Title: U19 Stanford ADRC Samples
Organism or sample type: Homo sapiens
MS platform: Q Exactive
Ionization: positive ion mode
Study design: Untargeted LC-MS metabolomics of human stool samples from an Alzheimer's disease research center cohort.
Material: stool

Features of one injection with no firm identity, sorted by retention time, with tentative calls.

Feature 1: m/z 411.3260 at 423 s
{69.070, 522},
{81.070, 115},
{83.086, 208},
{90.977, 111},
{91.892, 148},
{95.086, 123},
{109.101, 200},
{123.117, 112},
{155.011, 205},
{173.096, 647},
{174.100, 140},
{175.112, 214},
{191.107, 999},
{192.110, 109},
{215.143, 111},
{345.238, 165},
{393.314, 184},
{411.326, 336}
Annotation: Tentatively CC(C)C(C)C=CC(C)C1CCC2C3=C(CCC21C)C1(C)CCC(O)CC1=CC3=O or a related isomer (C28H42O2, [M+H]+). Class: Steroids and steroid derivatives.
Assigned peaks: 69.070: C5H9+; 81.070: C6H9+; 83.086: C6H11+; 95.086: C7H11+; 109.101: C8H13+; 123.117: C9H15+; 173.096: C12H13O+; 175.112: C12H15O+; 191.107: C12H15O2+; 215.143: C15H19O+ loss of C13H24O; 411.326: precursor
Structure candidates, most likely first: 0.44 CC(C)C(C)C=CC(C)C1CCC2C3=C(CCC21C)C1(C)CCC(O)CC1=CC3=O as [M+H]+; 0.04 Ergosterol peroxide, CC(C)C(C)C=CC(C)C1CCC2C1(C)CCC1C23C=CC2(CC(O)CCC12C)OO3 as [M+H-H2O]+; 0.52 other

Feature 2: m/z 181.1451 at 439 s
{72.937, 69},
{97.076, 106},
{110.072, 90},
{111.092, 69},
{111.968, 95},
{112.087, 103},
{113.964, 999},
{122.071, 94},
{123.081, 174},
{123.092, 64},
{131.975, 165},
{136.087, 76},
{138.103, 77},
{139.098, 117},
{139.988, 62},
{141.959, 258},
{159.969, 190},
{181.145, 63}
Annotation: Tentative composition C9H17N4+. The call may need more than this one scan. Much of the strong signal is not assigned to this ion.

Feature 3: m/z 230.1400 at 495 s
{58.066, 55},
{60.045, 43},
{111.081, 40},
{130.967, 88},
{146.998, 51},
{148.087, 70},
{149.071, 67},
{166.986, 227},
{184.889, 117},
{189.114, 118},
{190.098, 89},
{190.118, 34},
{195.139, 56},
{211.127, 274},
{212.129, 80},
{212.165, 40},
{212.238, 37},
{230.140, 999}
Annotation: Tentative composition C12H16N5+. The call may need more than this one scan.

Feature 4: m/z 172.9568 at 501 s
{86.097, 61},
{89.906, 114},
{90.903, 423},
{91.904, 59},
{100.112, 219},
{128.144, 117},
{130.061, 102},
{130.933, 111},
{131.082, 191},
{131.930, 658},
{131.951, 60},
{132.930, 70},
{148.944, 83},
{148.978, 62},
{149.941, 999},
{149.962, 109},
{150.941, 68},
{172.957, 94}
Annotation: Likely inorganic or metal-containing ion.

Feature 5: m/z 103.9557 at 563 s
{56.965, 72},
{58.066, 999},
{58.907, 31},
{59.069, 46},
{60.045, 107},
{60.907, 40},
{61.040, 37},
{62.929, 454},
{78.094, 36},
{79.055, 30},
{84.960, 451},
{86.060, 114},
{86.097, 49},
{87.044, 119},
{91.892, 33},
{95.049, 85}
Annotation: Not annotated.
